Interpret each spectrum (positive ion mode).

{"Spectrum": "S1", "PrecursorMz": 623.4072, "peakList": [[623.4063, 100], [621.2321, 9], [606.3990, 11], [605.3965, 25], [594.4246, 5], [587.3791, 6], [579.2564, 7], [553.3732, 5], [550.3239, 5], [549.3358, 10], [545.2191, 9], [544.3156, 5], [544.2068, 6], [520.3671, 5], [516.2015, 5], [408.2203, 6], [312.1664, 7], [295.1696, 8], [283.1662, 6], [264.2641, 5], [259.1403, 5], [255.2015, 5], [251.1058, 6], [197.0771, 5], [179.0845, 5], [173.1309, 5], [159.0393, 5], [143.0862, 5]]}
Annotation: Ion formula probably C40H56NaO4+. A better scan would help confirm this. Elutes at 7.3 min.

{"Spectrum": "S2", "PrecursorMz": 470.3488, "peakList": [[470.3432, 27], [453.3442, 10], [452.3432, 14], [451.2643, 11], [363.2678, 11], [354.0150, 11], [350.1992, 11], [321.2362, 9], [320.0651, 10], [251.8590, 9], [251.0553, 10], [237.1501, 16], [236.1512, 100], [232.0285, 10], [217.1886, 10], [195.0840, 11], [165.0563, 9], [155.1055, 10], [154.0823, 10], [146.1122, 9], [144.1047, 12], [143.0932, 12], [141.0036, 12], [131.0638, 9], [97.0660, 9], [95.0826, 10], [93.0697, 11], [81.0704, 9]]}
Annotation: Ion formula probably C26H48NO6+. A better scan would help confirm this. Elutes at 5.9 min.

{"Spectrum": "S3", "PrecursorMz": 413.1851, "peakList": [[413.1837, 100, "C26H25N2O3+ precursor"], [411.6775, 5], [395.1723, 5], [334.0594, 5], [309.1638, 6, "C24H21+"], [284.8764, 6], [255.0078, 6], [249.1070, 20], [248.1059, 73, "C17H14NO+"], [246.0849, 8], [240.9975, 5], [239.0942, 6], [210.9071, 6], [195.0508, 5], [186.9172, 5], [177.0155, 5], [174.9245, 5], [170.0596, 6, "C11H8NO+"], [159.0217, 5], [150.0599, 5], [142.0916, 6], [135.0928, 5], [121.0977, 5, "C4H13N2O2+"], [109.0684, 7], [105.0333, 5, "C7H5O+"], [105.0130, 5], [95.0535, 5], [79.0535, 5, "C6H7+"]]}
Annotation: Ion formula probably C26H25N2O3+. Estimated probability 0.57. Elutes at 4.5 min.

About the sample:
Study organism: Porites
Mass spectrometer: maXis
Method: maXis QTOF
Title: Coral Interface Metabolomics
Accession: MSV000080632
